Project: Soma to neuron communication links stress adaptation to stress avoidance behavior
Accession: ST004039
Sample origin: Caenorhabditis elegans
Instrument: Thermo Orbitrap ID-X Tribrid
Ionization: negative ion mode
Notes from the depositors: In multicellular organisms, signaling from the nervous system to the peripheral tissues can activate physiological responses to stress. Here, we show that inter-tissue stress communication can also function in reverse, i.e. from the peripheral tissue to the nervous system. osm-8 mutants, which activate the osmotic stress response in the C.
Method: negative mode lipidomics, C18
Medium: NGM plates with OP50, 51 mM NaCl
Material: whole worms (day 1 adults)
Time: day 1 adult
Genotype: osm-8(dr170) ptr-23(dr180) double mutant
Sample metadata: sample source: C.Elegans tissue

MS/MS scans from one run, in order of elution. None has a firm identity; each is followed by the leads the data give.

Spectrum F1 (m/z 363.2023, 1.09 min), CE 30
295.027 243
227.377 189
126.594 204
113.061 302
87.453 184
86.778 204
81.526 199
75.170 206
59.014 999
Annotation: Ion formula C17H31O8-; adduct and structure open. Some main peaks are unassigned, so the spectrum may be mixed.

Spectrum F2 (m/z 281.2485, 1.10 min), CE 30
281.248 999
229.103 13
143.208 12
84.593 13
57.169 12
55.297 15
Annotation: Tentative composition C18H33O2-. A better scan would help confirm this.

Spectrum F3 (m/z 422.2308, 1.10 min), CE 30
422.231 999 C19H37NO7P- (precursor)
413.102 45
348.194 95 C16H31NO5P- loss of C3H6O2
171.006 195 C3H8O6P-
170.991 46
152.996 166 C3H6O5P-
80.965 90
78.959 118 O3P-
61.988 106
59.014 70 C2H3O2-
Annotation: Tentative composition C19H37NO7P-. Estimated probability 0.62.

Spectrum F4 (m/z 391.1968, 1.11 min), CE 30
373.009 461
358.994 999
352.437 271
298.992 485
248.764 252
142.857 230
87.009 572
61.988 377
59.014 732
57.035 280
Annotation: Tentative composition C18H31O9-. A better scan would help confirm this. Some main peaks are unassigned, so the spectrum may be mixed. The spectrum may be mixed.

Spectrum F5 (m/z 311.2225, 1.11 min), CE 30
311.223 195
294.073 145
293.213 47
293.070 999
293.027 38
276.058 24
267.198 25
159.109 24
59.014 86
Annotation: Ion formula C18H31O4-; adduct and structure open. A better scan would help confirm this. Some main peaks are unassigned, so the spectrum may be mixed. The spectrum may be mixed.

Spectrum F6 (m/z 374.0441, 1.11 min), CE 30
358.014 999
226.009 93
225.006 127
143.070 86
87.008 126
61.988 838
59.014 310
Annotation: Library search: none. Tentative formulas, best first: C16H12N3O6S- (100% of fragment height). The spectrum may be mixed.

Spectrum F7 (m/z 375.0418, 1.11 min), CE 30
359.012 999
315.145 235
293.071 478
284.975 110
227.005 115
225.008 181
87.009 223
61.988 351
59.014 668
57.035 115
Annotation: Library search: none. No formula scored well. The spectrum may be mixed.

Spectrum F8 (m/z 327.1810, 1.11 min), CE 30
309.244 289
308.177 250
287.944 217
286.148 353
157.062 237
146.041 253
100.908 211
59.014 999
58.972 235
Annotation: Tentative composition C17H27O6-. The spectrum may be mixed.

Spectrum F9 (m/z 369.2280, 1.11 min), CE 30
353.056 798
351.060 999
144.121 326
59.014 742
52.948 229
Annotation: Ion formula C20H33O6-; adduct and structure open. This ion alone may not settle the call. The spectrum may be mixed.

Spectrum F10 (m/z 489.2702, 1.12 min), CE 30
293.217 120
283.111 99
225.207 80
149.061 999 C9H9O2-
97.066 109 C6H9O-
87.009 119 C3H3O3-
75.009 272 C2H3O3-
61.988 124
59.014 986 C2H3O2-
57.035 103 C3H5O-
Annotation: Tentative composition C24H41O10-. This ion alone may not settle the call. Estimated probability 0.76. The spectrum may be mixed.

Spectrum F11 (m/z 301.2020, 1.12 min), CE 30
294.322 168
284.992 289
99.045 266 C5H7O2-
87.045 190 C4H7O2-
87.009 406 C3H3O3-
59.014 999 C2H3O2-
Annotation: Tentative composition C16H29O5-. Estimated probability 0.57. The spectrum may be mixed.

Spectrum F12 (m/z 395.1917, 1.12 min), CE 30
358.019 618
97.066 740 C6H9O-
72.094 729
59.014 999 C2H3O2-
57.034 674 C3H5O-
Annotation: Ion formula C17H31O10-; adduct and structure open. A better scan would help confirm this. Estimated probability 0.91. The spectrum may be mixed.

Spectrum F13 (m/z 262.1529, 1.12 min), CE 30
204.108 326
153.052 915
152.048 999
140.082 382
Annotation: Ion formula C16H21O3-; adduct and structure open. The selected precursor is its M+1 isotope peak.

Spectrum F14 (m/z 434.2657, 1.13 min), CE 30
375.248 22
374.245 999 C21H32N3O3- loss of C2H4O2
285.975 39
284.974 31
61.988 38
59.014 64 C2H3O2-
Annotation: Ion C23H36N3O5-, likely [M+CH3COO]- of C21H33N3O3; structure open. Estimated probability 0.78.
Structure candidates for C21H33N3O3 [M+CH3COO]-, most likely first: CC(C)(C)C(=O)Nc1cc(NC(=O)C(C)(C)C)cc(NC(=O)C(C)(C)C)c1, p=0.49 | N-[3,5-bis(3-methylbutanoylamino)phenyl]-3-methylbutanamide, CC(C)CC(=O)Nc1cc(NC(=O)CC(C)C)cc(NC(=O)CC(C)C)c1, p=0.04 | other, p=0.47

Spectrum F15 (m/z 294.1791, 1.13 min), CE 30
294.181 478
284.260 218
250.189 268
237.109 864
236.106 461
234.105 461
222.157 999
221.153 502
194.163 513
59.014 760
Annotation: Ion formula C17H25O4-; adduct and structure open. The selected precursor is its M+1 isotope peak. The spectrum may be mixed.

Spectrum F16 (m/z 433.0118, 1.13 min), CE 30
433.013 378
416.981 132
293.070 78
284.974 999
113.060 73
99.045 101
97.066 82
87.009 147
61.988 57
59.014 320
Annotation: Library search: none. Tentative formulas, best first: C12H9N4O14- (88% of fragment height). The first would be C12H10N4O14 as [M-H]-. Assuming C12H9N4O14-: main product ions: 284.974 C6H5O13-, 87.009 C3H3O3-, 59.014 C2H3O2-. The spectrum may be mixed.

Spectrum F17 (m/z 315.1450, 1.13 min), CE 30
315.145 742 C15H23O7- (precursor)
225.008 395
217.072 175 C9H13O6- loss of C6H10O
140.184 150
137.061 167 C8H9O2-
129.056 204 C6H9O3-
87.009 291 C3H3O3-
59.014 999 C2H3O2-
Annotation: Tentative composition C15H23O7-. A better scan would help confirm this. Estimated probability 0.82.

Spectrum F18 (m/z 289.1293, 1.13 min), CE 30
289.131 298 C13H21O7- (precursor)
141.094 157
129.092 128 C7H13O2-
113.061 165 C6H9O2-
97.066 130 C6H9O-
87.009 151 C3H3O3-
59.014 999 C2H3O2-
58.006 208
57.035 135 C3H5O-
Annotation: Tentative composition C13H21O7-. Estimated probability 0.77.

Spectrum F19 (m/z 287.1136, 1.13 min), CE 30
287.114 236 C13H19O7- (precursor)
129.092 999 C7H13O2-
115.077 121 C6H11O2-
87.009 165 C3H3O3-
77.958 76
59.014 744 C2H3O2-
Annotation: Tentative composition C13H19O7-. A better scan would help confirm this. Estimated probability 0.83. The spectrum may be mixed.

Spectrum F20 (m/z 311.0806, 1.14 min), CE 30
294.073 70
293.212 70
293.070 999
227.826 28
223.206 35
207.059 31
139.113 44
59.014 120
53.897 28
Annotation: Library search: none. Tentative formulas, best first: C14H16ClN2O4- (62% of fragment height). Mass differences fit H2O to 293.070. The spectrum may be mixed.

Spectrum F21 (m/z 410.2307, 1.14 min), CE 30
410.231 999 C18H37NO7P- (precursor)
171.007 169 C3H8O6P-
152.996 180 C3H6O5P-
124.935 97
78.959 120 O3P-
61.988 231
59.014 111 C2H3O2-
Annotation: Tentative composition C18H37NO7P-. Estimated probability 0.74.

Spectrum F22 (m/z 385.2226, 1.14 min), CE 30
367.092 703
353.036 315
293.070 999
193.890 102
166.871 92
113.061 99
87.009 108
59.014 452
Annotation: Tentative composition C20H33O7-. A better scan would help confirm this. Some main peaks are unassigned, so the spectrum may be mixed. The spectrum may be mixed.

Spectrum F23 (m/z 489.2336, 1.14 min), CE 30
435.366 76
293.214 67
283.111 90
149.061 999 C9H9O2-
99.045 67 C5H7O2-
87.008 109 C3H3O3-
75.009 219 C2H3O3-
61.988 66
59.014 758 C2H3O2-
57.035 72 C3H5O-
Annotation: Tentative composition C23H37O11-. This ion alone may not settle the call. Estimated probability 0.52. The spectrum may be mixed.

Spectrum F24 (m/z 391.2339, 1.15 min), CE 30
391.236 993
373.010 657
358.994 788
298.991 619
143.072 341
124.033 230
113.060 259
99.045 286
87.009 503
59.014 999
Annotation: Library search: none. No formula scored well. The spectrum may be mixed.

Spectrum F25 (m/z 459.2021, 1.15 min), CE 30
384.468 205
348.909 179
331.321 210
237.149 999 C14H21O3-
214.203 194
90.087 174
87.009 282 C3H3O3-
61.988 404
59.014 903 C2H3O2-
58.969 189
Annotation: Tentative composition C25H31O8-. A better scan would help confirm this. Estimated probability 0.88.

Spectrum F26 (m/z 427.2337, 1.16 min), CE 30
367.085 170
293.889 108
207.881 123
205.160 999 C14H21O-
196.176 128
62.947 110
59.014 831 C2H3O2-
Annotation: Ion formula C22H35O8-; adduct and structure open. A better scan would help confirm this. Estimated probability 0.95. The spectrum may be mixed.

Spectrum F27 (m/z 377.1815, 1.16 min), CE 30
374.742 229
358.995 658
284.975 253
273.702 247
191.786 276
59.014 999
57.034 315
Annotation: Tentative composition C17H29O9-. A better scan would help confirm this. The spectrum may be mixed.

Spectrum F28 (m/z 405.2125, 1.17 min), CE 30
345.154 231
198.175 218
87.009 242 C3H3O3-
74.065 227
62.908 204
59.940 206
59.014 999 C2H3O2-
Annotation: Ion formula C19H33O9-; adduct and structure open. A better scan would help confirm this. Estimated probability 0.91.

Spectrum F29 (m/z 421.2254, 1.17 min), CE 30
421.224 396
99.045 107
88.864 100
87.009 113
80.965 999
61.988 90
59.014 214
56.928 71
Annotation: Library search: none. No formula scored well. The spectrum may be mixed.

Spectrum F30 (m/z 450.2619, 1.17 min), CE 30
450.263 999 C21H41NO7P- (precursor)
440.232 104
376.234 108
171.007 220 C3H8O6P-
152.996 175 C3H6O5P-
61.988 585
59.014 128 C2H3O2-
Annotation: Tentative composition C21H41NO7P-. Estimated probability 0.76. The spectrum may be mixed.
